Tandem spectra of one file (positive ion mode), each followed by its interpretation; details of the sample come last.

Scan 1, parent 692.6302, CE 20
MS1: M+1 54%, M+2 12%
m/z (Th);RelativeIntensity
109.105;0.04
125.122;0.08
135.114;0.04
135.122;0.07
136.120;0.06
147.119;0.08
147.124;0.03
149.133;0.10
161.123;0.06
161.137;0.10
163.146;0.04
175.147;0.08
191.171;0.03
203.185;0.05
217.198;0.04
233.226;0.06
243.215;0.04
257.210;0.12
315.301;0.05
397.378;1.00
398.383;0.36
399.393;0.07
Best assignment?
Ion formula C47H82NO2+; adduct and structure open. Some main peaks are unassigned, so the spectrum may be mixed. RT = 9.1 min

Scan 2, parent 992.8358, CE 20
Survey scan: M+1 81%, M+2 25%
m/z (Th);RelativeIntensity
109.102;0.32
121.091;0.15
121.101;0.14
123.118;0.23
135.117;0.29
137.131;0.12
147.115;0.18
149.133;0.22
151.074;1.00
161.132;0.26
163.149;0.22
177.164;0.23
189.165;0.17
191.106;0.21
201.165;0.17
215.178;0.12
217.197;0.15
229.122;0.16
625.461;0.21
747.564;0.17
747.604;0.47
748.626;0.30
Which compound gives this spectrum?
By mass alone: 163.149 C12H19+, 109.102 C8H13+. RT = 9.2 min

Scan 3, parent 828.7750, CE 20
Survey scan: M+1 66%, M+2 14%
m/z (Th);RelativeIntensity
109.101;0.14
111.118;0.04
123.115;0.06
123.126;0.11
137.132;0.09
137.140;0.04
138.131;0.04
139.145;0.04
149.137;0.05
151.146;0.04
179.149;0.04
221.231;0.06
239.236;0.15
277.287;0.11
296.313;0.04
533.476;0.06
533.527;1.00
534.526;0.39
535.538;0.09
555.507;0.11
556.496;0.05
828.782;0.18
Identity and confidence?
By mass alone: 137.132 C10H17+, 109.101 C8H13+. RT = 9.1 min

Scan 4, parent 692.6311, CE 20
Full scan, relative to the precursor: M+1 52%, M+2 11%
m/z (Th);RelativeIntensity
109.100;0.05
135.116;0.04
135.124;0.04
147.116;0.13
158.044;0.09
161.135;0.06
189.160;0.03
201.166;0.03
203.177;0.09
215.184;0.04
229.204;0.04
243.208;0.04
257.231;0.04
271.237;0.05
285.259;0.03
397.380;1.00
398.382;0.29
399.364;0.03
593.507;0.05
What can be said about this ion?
Likely SE 29:1/18:3, CCC=CCC=CCC=CCCCCCCCC(=O)OC1CCC2(C)C(=CCC3C2CCC2(C)C(C(C)CCC(CC)C(C)C)CCC32)C1 or a close isomer (C47H78O2, [M+NH4]+). Class: Steroids and steroid derivatives. This scan alone may not settle the call. RT = 9.1 min.
Annotated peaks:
  m/z 109.100 C8H13+
  m/z 147.116 C11H15+
  m/z 397.380 C29H49+
Candidates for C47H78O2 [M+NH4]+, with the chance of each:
  SE 29:1/18:3, CCC=CCC=CCC=CCCCCCCCC(=O)OC1CCC2(C)C(=CCC3C2CCC2(C)C(C(C)CCC(CC)C(C)C)CCC32)C1: 0.18
  CCCCCC=CCC=CCC=CCCCCC(=O)OC1CCC2(C)C(=CCC3C2CCC2(C)C(C(C)CCC(CC)C(C)C)CCC32)C1: 0.08
  CCC=CCC=CCC=CCCCCCCCCC(=O)OC1CCC2(C)C(=CCC3C2CCC2(C)C(C(C)CCC(C)C(C)C)CCC32)C1: 0.07
  CCCCCCCCCC=CC=CCCCCCC(=O)OC1CCC2(C)C(=CCC3C2CCC2(C)C(C(C)C=CC(C)C(C)C)CCC32)C1: 0.06
  something else: 0.61

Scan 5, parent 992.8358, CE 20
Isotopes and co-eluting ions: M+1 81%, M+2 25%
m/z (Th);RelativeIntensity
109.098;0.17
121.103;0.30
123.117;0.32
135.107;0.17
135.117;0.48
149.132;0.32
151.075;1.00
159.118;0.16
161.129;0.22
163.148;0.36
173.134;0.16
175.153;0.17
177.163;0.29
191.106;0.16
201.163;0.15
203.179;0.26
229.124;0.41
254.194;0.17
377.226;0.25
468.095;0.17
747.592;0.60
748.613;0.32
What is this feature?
By mass alone: 163.148 C12H19+. RT = 9.2 min

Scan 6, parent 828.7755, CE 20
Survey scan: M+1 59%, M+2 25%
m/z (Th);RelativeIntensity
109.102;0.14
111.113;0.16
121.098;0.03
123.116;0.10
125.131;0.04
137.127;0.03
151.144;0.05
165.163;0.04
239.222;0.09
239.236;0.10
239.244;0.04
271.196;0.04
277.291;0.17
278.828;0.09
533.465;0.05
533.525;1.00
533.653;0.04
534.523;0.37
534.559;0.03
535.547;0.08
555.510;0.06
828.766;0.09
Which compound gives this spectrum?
By mass alone: 109.102 C8H13+. RT = 9.2 min

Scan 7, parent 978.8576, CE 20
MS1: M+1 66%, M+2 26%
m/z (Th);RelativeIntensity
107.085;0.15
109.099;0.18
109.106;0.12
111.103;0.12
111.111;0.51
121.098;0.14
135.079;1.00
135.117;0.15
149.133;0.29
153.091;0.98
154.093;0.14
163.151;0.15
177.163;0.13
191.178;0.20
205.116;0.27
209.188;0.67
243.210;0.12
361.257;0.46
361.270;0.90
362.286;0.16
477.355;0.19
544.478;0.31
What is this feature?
By mass alone: 107.085 C8H11+. RT = 9.2 min

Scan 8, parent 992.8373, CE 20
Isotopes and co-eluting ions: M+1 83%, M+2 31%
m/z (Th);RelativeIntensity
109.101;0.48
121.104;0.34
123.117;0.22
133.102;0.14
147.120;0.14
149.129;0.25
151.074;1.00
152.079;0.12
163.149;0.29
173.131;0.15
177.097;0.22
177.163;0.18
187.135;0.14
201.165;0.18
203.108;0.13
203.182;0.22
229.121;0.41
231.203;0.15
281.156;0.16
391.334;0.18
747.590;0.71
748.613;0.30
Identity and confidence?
By mass alone: 163.149 C12H19+, 109.101 C8H13+. RT = 9.2 min

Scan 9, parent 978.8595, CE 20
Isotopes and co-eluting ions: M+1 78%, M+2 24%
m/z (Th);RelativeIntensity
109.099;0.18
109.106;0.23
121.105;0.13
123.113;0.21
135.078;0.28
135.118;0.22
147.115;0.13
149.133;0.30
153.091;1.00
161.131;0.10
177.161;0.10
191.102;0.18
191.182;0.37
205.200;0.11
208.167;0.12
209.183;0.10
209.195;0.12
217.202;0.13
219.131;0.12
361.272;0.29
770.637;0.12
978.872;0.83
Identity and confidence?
No annotation. RT = 9.2 min

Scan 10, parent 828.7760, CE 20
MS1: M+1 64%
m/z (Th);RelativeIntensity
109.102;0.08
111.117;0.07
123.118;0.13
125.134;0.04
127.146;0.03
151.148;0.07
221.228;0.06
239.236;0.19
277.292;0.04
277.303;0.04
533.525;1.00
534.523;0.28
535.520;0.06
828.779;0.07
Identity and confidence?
By mass alone: 111.117 C8H15+, 109.102 C8H13+. RT = 9.2 min

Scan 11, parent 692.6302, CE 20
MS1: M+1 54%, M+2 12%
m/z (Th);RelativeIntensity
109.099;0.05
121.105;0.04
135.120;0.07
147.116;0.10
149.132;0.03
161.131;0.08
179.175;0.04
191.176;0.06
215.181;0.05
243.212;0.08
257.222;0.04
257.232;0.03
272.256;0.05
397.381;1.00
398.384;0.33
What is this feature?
Likely SE 29:1/18:3, CCC=CCC=CCC=CCCCCCCCC(=O)OC1CCC2(C)C(=CCC3C2CCC2(C)C(C(C)CCC(CC)C(C)C)CCC32)C1 or a close isomer (C47H78O2, [M+NH4]+). Class: Steroids and steroid derivatives. This scan alone may not settle the call. RT = 9.1 min.
Annotated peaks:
  m/z 147.116 C11H15+
  m/z 161.131 C12H17+
  m/z 243.212 C18H27+
  m/z 397.381 C29H49+
Candidates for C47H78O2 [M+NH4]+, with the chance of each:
  SE 29:1/18:3, CCC=CCC=CCC=CCCCCCCCC(=O)OC1CCC2(C)C(=CCC3C2CCC2(C)C(C(C)CCC(CC)C(C)C)CCC32)C1: 0.18
  CCCCCC=CCC=CCC=CCCCCC(=O)OC1CCC2(C)C(=CCC3C2CCC2(C)C(C(C)CCC(CC)C(C)C)CCC32)C1: 0.08
  CCC=CCC=CCC=CCCCCCCCCC(=O)OC1CCC2(C)C(=CCC3C2CCC2(C)C(C(C)CCC(C)C(C)C)CCC32)C1: 0.07
  CCCCCCCCCC=CC=CCCCCCC(=O)OC1CCC2(C)C(=CCC3C2CCC2(C)C(C(C)C=CC(C)C(C)C)CCC32)C1: 0.06
  something else: 0.61

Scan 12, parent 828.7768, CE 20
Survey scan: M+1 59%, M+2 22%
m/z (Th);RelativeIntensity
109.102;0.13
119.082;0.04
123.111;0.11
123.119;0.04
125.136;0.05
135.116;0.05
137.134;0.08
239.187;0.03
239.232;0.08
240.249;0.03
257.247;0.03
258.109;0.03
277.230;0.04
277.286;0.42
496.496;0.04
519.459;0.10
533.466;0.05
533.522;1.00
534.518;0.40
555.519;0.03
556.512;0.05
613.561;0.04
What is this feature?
By mass alone: 137.134 C10H17+, 109.102 C8H13+. RT = 9.2 min

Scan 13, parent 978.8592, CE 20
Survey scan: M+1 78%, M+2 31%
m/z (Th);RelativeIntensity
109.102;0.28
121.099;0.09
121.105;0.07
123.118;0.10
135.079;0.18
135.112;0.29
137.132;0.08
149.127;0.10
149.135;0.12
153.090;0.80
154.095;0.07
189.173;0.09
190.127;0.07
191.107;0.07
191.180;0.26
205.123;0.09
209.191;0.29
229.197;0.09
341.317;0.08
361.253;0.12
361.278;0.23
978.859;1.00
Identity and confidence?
By mass alone: 137.132 C10H17+, 109.102 C8H13+. RT = 9.2 min

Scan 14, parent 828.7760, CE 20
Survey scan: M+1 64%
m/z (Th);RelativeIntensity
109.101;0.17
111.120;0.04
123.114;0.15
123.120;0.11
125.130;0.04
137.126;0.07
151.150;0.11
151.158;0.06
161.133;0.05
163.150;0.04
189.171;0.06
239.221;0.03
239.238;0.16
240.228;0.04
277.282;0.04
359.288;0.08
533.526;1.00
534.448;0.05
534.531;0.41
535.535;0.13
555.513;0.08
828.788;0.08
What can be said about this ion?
By mass alone: 161.133 C12H17+, 109.101 C8H13+. RT = 9.2 min

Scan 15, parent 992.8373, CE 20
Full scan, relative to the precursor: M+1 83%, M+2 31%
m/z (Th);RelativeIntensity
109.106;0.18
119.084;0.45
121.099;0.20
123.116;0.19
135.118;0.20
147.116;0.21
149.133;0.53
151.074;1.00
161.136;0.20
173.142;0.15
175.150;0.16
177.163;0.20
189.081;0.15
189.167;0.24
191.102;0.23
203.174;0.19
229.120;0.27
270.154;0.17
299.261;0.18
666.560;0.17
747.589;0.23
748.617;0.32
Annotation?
Unassigned. RT = 9.2 min

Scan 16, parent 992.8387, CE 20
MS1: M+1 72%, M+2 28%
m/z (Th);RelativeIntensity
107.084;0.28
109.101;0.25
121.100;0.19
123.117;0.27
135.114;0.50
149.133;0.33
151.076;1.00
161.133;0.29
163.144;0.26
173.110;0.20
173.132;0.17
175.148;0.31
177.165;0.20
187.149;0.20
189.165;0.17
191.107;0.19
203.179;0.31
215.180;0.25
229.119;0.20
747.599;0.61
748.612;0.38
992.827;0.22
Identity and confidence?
By mass alone: 173.132 C13H17+, 161.133 C12H17+, 109.101 C8H13+. RT = 9.2 min

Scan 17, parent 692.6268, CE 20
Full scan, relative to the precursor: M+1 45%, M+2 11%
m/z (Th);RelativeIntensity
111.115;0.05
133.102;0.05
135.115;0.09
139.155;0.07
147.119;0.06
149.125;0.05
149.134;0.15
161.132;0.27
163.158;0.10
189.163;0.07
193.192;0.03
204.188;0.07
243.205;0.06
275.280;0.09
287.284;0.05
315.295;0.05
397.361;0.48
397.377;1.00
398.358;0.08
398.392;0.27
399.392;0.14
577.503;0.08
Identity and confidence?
Best ion formula, uncertain: C47H82NO2+. Some main peaks are unassigned, so the spectrum may be mixed. RT = 9.1 min

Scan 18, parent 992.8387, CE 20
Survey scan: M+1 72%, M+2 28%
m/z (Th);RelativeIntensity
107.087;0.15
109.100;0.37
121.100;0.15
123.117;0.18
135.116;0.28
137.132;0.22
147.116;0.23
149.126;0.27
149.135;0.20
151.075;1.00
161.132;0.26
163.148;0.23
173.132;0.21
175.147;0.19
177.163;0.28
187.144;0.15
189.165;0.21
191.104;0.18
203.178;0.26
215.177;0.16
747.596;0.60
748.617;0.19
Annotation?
By mass alone: 173.132 C13H17+, 163.148 C12H19+, 161.132 C12H17+, 137.132 C10H17+, 107.087 C8H11+. RT = 9.2 min

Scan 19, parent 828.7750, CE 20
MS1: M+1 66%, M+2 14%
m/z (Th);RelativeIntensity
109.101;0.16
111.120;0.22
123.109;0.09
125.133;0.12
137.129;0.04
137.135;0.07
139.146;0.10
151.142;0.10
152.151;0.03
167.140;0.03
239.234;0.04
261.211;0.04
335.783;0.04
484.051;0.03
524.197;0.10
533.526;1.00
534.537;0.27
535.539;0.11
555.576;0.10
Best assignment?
By mass alone: 125.133 C9H17+, 109.101 C8H13+. RT = 9.1 min

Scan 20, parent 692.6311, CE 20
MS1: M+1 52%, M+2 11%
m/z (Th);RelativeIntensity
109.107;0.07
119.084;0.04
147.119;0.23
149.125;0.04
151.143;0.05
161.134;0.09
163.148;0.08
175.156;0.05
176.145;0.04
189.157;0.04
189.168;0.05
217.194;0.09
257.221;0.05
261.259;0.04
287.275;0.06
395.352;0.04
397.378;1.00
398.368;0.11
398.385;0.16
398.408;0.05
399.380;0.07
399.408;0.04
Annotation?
Ion formula C47H82NO2+; adduct and structure open. Some main peaks are unassigned, so the spectrum may be mixed. RT = 9.1 min

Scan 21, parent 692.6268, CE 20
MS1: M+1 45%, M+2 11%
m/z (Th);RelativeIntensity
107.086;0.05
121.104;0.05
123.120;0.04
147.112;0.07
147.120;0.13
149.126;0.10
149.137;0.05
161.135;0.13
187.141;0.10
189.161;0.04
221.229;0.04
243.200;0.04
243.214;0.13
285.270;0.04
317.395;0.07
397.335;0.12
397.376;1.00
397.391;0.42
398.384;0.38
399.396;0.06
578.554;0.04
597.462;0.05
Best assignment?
Best ion formula, uncertain: C47H82NO2+. Some main peaks are unassigned, so the spectrum may be mixed. RT = 9.1 min

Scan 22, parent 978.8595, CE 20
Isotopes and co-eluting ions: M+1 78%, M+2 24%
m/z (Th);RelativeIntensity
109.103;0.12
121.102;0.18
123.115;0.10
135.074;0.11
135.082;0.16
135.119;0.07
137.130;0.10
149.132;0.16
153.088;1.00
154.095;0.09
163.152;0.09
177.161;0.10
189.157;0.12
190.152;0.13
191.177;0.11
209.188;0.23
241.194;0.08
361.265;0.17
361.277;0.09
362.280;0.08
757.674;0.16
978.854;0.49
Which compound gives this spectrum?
Unknown. RT = 9.2 min

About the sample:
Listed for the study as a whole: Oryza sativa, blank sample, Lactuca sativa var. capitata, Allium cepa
Acquired on: Waters Xevo G2 Q-Tof
Run details: tissue: leaf; organism: Laurus nobilis
Dataset: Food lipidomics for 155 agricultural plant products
